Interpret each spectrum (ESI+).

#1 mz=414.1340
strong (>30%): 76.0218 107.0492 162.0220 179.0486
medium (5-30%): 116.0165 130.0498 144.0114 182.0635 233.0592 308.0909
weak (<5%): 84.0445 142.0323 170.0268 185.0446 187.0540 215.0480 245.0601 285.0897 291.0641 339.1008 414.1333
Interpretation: [M+H]+ of C17H23N3O7S; a weak lead is S-(4-Hydroxybenzyl)glutathione, NC(CCC(=O)NC(CSCc1ccc(O)cc1)C(=O)NCC(=O)O)C(=O)O or something close to it. Class: Carboxylic acids and derivatives. Estimated probability 0.65. It comes off at 1.5 min.
Assigned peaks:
76.0218 = C2H6NS+
84.0445 = C4H6NO+
107.0492 = C7H7O+
116.0165 = C4H6NOS+
130.0498 = C5H8NO3+
144.0114 = C5H6NO2S+
162.0220 = C5H8NO3S+
182.0635 = C9H12NOS+
308.0909 = C10H18N3O6S+
414.1333 = precursor
Possible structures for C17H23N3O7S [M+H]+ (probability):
S-(4-Hydroxybenzyl)glutathione, NC(CCC(=O)NC(CSCc1ccc(O)cc1)C(=O)NCC(=O)O)C(=O)O: 0.17
NC(CCC(=O)NC(CSCc1ccccc1O)C(=O)NCC(=O)O)C(=O)O: 0.03
none of these: 0.80

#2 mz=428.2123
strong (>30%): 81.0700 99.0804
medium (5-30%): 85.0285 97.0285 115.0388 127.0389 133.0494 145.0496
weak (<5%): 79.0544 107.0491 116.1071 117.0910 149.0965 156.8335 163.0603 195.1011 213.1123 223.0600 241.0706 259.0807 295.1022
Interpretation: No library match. Tentative formulas, best first: C17H34NO11+ (94% of fragment height); C21H34NO6S+ (96% of fragment height). Top candidate: [M+NH4]+ of C17H30O11. If C17H34NO11+: fragment formulas: 145.0496 C6H9O4+, 133.0494 C5H9O4+, 127.0389 C6H7O3+, 115.0388 C5H7O3+, 99.0804 C6H11O+, 97.0285 C5H5O2+, 85.0285 C4H5O2+, 81.0700 C6H9+, 79.0544 C6H7+. It comes off at 1.7 min.

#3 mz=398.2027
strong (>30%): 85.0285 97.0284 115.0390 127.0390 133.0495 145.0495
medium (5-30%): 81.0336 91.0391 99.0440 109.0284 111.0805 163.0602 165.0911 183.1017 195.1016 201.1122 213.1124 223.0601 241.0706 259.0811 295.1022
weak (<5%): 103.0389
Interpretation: [M+NH4]+ of C16H28O10; a weak lead is C=C(C)CCOC1OC(COC2OCC(O)C(O)C2O)C(O)C(O)C1O or something close to it. Estimated probability 0.52. It comes off at 1.7 min.
Assigned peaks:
81.0336 = C5H5O+
85.0285 = C4H5O2+
91.0391 = C3H7O3+
97.0284 = C5H5O2+
99.0440 = C5H7O2+
103.0389 = C4H7O3+
109.0284 = C6H5O2+
111.0805 = C7H11O+
115.0390 = C5H7O3+
127.0390 = C6H7O3+
133.0495 = C5H9O4+
145.0495 = C6H9O4+
163.0602 = C6H11O5+
165.0911 = C10H13O2+
183.1017 = C10H15O3+
195.1016 = C11H15O3+
201.1122 = C10H17O4+
213.1124 = C11H17O4+
295.1022 = C11H19O9+
Possible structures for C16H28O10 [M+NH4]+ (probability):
C=C(C)CCOC1OC(COC2OCC(O)C(O)C2O)C(O)C(O)C1O: 0.08
C=C(C)CCOC1OC(COC2OC(CO)C(O)C2O)C(O)C(O)C1O: 0.05
CCC=CCOC1OC(COC2OCC(O)C(O)C2O)C(O)C(O)C1O: 0.05
none of these: 0.82

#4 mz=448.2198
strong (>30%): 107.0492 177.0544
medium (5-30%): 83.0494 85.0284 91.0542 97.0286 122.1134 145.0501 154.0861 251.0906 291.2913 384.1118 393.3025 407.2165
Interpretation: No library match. No confident formula. Fragments with one fitting formula: 107.0492 C7H7O+, 97.0286 C5H5O2+, 91.0542 C7H7+, 85.0284 C4H5O2+, 83.0494 C5H7O+. It comes off at 1.8 min.

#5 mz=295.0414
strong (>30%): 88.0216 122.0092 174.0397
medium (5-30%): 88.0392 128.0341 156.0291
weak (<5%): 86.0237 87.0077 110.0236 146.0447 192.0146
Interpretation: Ion formula probably C9H15N2O5S2+. Another ion of the same compound would help confirm this. Estimated probability 0.72. It comes off at 1.9 min.
Assigned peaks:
88.0216 = C3H6NS+
88.0392 = C3H6NO2+
128.0341 = C5H6NO3+
156.0291 = C6H6NO4+

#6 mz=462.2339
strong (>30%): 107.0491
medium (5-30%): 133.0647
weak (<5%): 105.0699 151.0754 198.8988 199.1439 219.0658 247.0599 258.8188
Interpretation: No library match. Tentative formulas, best first: C21H36NO10+ (87% of fragment height). Top candidate: [M+NH4]+ of C21H32O10. If C21H36NO10+: assigned ions: 133.0647 C9H9O+, 107.0491 C7H7O+. It comes off at 1.9 min.

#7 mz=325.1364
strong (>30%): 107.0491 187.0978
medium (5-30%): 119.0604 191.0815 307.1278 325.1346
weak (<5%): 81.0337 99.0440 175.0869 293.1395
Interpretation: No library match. No confident formula. Fragments with one fitting formula: 119.0604 C7H7N2+, 107.0491 C7H7O+. It comes off at 2.1 min.

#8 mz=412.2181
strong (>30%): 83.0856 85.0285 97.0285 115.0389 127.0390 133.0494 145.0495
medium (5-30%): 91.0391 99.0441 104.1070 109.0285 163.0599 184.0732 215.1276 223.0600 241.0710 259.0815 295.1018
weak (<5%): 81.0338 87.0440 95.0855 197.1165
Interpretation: [M+NH4]+ of C17H30O10; probably 3-Hexenylvicianoside, CCC=CCCOC1OC(COC2OCC(O)C(O)C2O)C(O)C(O)C1O or a near isomer. Class: Fatty Acyls. Estimated probability 0.75. It comes off at 2.3 min.
Assigned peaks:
83.0856 = C6H11+
85.0285 = C4H5O2+
91.0391 = C3H7O3+
97.0285 = C5H5O2+
99.0441 = C5H7O2+
109.0285 = C6H5O2+
115.0389 = C5H7O3+
127.0390 = C6H7O3+
133.0494 = C5H9O4+
145.0495 = C6H9O4+
163.0599 = C6H11O5+
215.1276 = C11H19O4+
223.0600 = C11H11O5+
295.1018 = C11H19O9+
Possible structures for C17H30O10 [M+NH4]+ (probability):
3-Hexenylvicianoside, CCC=CCCOC1OC(COC2OCC(O)C(O)C2O)C(O)C(O)C1O: 0.40
CCC=CCCOC1OC(COC2OC(CO)C(O)C2O)C(O)C(O)C1O: 0.09
CCC=CCCOC1OC(COC2OCC(O)(CO)C2O)C(O)C(O)C1O: 0.04
none of these: 0.47

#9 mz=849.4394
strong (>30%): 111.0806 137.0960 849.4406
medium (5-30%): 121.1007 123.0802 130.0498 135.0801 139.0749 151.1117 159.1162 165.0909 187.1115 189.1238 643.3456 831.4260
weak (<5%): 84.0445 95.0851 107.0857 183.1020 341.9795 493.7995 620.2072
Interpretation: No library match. No confident formula. Mass differences fit H2O to 831.4260. Fragments with one fitting formula: 159.1162 C12H15+, 130.0498 C5H8NO3+, 121.1007 C9H13+, 111.0806 C7H11O+, 107.0857 C8H11+, 95.0851 C7H11+, 84.0445 C4H6NO+. It comes off at 2.5 min.

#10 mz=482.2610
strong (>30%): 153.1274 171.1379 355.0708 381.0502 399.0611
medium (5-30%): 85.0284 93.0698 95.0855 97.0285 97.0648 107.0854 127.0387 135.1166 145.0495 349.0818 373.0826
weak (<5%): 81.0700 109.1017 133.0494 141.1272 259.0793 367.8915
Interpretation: Likely formula C21H36O11 ([M+NH4]+, ion C21H40NO11+). Estimated probability 0.91. It comes off at 2.5 min.
Assigned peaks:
81.0700 = C6H9+
85.0284 = C4H5O2+
93.0698 = C7H9+
95.0855 = C7H11+
97.0285 = C5H5O2+
97.0648 = C6H9O+
107.0854 = C8H11+
109.1017 = C8H13+
127.0387 = C6H7O3+
133.0494 = C5H9O4+
135.1166 = C10H15+
145.0495 = C6H9O4+
153.1274 = C10H17O+
171.1379 = C10H19O2+

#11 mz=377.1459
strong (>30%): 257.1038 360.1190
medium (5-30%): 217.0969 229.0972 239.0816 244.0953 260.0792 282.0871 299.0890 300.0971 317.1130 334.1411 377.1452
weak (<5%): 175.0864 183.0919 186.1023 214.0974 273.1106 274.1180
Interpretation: [M+H]+ of C17H20N4O6, probably Riboflavin, Cc1cc2nc3c(=O)[nH]c(=O)nc-3n(CC(O)C(O)C(O)CO)c2cc1C. Class: Pteridines and derivatives. Estimated probability 0.83. It comes off at 2.6 min.
Assigned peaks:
217.0969 = C12H13N2O2+
229.0972 = C13H13N2O2+
239.0816 = C14H11N2O2+
257.1038 = C13H13N4O2+ (*Cn1c2nc(=O)[nH]c(=O)c-2nc2cc(C)c(C)cc21)
260.0792 = C13H12N2O4+•
274.1180 = C14H16N3O3+
282.0871 = C15H12N3O3+ loss of C2H9NO3
300.0971 = C15H14N3O4+ loss of C2H7NO2
317.1130 = C16H17N2O5+ loss of CH4N2O
334.1411 = C16H20N3O5+ loss of HNCO
360.1190 = C17H18N3O6+ loss of NH3
377.1452 = precursor
Possible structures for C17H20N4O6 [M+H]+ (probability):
Riboflavin, Cc1cc2nc3c(=O)[nH]c(=O)nc-3n(CC(O)C(O)C(O)CO)c2cc1C: 0.83
none of these: 0.17

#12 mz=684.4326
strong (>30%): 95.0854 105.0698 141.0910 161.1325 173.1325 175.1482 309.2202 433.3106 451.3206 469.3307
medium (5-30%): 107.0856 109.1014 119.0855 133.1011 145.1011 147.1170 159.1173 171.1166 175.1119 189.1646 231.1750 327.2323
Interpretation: Likely formula C36H58O11 ([M+NH4]+, ion C36H62NO11+). Estimated probability 0.94. It comes off at 2.6 min.
Assigned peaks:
95.0854 = C7H11+
105.0698 = C8H9+
107.0856 = C8H11+
109.1014 = C8H13+
119.0855 = C9H11+
133.1011 = C10H13+
141.0910 = C8H13O2+
145.1011 = C11H13+
147.1170 = C11H15+
159.1173 = C12H15+
161.1325 = C12H17+
171.1166 = C13H15+
173.1325 = C13H17+
175.1119 = C12H15O+
175.1482 = C13H19+
189.1646 = C14H21+
231.1750 = C16H23O+
309.2202 = C22H29O+
327.2323 = C22H31O2+

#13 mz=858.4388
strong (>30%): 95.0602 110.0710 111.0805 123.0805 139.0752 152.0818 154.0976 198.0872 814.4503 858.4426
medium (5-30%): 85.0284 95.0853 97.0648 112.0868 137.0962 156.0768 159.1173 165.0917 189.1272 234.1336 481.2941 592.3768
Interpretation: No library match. No confident formula. Mass differences fit CO2 to 814.4503. Fragments with one fitting formula: 165.0917 C10H13O2+, 159.1173 C12H15+, 156.0768 C6H10N3O2+, 152.0818 C7H10N3O+, 137.0962 C9H13O+, 123.0805 C8H11O+, 111.0805 C7H11O+, 110.0710 C5H8N3+, 97.0648 C6H9O+, 95.0853 C7H11+, 95.0602 C5H7N2+, 85.0284 C4H5O2+. It comes off at 2.7 min.

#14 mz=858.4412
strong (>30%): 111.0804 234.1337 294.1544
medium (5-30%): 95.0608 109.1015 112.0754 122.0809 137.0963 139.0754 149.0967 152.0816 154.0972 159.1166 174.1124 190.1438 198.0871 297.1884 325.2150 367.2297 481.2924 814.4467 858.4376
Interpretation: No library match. No confident formula. Fragments with one fitting formula: 159.1166 C12H15+, 154.0972 C7H12N3O+, 152.0816 C7H10N3O+, 149.0967 C10H13O+, 137.0963 C9H13O+, 122.0809 C4H12NO3+, 111.0804 C7H11O+, 109.1015 C8H13+, 95.0608 C5H7N2+. It comes off at 2.7 min.

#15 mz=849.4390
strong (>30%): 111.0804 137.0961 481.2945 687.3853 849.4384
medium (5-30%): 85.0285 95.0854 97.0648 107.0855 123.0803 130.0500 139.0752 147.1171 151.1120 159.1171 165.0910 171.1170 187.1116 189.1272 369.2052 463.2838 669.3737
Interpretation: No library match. No confident formula. Mass differences fit C6H10O5 to 687.3853, C6H12O6 to 669.3737. Fragments with one fitting formula: 171.1170 C13H15+, 159.1171 C12H15+, 151.1120 C10H15O+, 147.1171 C11H15+, 130.0500 C5H8NO3+, 111.0804 C7H11O+, 107.0855 C8H11+, 97.0648 C6H9O+, 95.0854 C7H11+, 85.0285 C4H5O2+. It comes off at 2.7 min.

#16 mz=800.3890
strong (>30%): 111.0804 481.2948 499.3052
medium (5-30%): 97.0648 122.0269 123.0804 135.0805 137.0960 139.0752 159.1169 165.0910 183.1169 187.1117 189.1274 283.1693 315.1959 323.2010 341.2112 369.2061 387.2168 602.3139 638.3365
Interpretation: Likely formula C39H61NO14S ([M+H]+, ion C39H62NO14S+). Class: Steroids and steroid derivatives. Estimated probability 0.76. It comes off at 2.7 min.
Assigned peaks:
97.0648 = C6H9O+
111.0804 = C7H11O+
122.0269 = C3H8NO2S+
123.0804 = C8H11O+
135.0805 = C9H11O+
137.0960 = C9H13O+
139.0752 = C8H11O2+
159.1169 = C12H15+
165.0910 = C10H13O2+
183.1169 = C14H15+
187.1117 = C13H15O+
189.1274 = C13H17O+
283.1693 = C19H23O2+
315.1959 = C20H27O3+
323.2010 = C22H27O2+
341.2112 = C22H29O3+
369.2061 = C23H29O4+
387.2168 = C23H31O5+
481.2948 = C30H41O5+
499.3052 = C30H43O6+
638.3365 = C33H52NO9S+
Possible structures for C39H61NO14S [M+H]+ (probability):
CC1(C)C(=O)C(OC2OC(CO)C(O)C(O)C2O)CC2C1=CCC1C2(C)C(=O)CC2(C)C(C(C)(O)C(=O)CC(SCC(N)C(=O)O)C(C)(C)O)C(O)CC12C (in silico): 0.14
none of these: 0.86

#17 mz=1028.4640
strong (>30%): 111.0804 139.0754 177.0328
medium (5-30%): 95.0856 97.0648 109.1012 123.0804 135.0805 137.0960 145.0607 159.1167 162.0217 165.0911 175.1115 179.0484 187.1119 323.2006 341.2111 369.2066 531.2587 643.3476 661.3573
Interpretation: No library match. No confident formula. Fragments with one fitting formula: 159.1167 C12H15+, 145.0607 C5H9N2O3+, 135.0805 C9H11O+, 111.0804 C7H11O+, 109.1012 C8H13+, 97.0648 C6H9O+, 95.0856 C7H11+. It comes off at 2.7 min.

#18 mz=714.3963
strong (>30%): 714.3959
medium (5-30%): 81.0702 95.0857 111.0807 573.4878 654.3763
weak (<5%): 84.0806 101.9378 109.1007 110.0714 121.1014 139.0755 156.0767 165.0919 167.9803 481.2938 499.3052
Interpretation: Ion formula probably C36H58NO13+. The selected precursor is its M+2 isotope peak. It comes off at 2.7 min.

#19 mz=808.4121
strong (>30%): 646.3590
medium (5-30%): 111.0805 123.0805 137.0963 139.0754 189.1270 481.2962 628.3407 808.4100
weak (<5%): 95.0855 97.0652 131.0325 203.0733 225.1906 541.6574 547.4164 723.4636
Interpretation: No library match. No confident formula. Mass differences fit C6H10O5 to 646.3590. Fragments with one fitting formula: 137.0963 C9H13O+, 123.0805 C8H11O+, 111.0805 C7H11O+. It comes off at 2.8 min.

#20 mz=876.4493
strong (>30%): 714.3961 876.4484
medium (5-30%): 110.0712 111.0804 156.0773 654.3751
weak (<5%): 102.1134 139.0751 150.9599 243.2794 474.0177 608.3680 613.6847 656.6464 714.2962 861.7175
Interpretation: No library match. No confident formula. Mass differences fit C6H10O5 to 714.3961. Fragments with one fitting formula: 110.0712 C5H8N3+. It comes off at 2.8 min.

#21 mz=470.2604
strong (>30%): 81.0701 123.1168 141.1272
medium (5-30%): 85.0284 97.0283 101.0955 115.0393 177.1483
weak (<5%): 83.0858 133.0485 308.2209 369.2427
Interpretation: Ion formula probably C20H40NO11+. Estimated probability 0.73. It comes off at 2.8 min.
Assigned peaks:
81.0701 = C6H9+
83.0858 = C6H11+
85.0284 = C4H5O2+
97.0283 = C5H5O2+
101.0955 = C6H13O+
115.0393 = C5H7O3+
123.1168 = C9H15+
141.1272 = C9H17O+
177.1483 = C9H21O3+
308.2209 = C18H30NO3+

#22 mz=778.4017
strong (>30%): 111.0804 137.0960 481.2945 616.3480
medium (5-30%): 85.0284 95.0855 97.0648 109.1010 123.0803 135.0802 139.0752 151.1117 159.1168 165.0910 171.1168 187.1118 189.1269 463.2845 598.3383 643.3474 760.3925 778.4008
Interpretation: Ion formula probably C40H60NO14+. Estimated probability 0.58. It comes off at 2.8 min.
Assigned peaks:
85.0284 = C4H5O2+
95.0855 = C7H11+
97.0648 = C6H9O+
109.1010 = C8H13+
111.0804 = C7H11O+
123.0803 = C8H11O+
135.0802 = C9H11O+
137.0960 = C9H13O+
139.0752 = C8H11O2+
151.1117 = C10H15O+
159.1168 = C12H15+
165.0910 = C10H13O2+
171.1168 = C13H15+
187.1118 = C13H15O+
189.1269 = C13H17O+
463.2845 = C30H39O4+
481.2945 = C30H41O5+
598.3383 = C34H48NO8+
616.3480 = C34H50NO9+
643.3474 = C36H51O10+
760.3925 = C40H58NO13+ loss of H2O
778.4008 = precursor

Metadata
Sample origin: Cucumis melo and Bacillus subtilis
MS platform: Q Exactive
Preparation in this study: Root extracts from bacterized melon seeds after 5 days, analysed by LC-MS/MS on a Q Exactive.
Time: 5 days
Setting: root position: inicio
Strain: FZB42
Material: seed root
Study: Bacterized roots 3
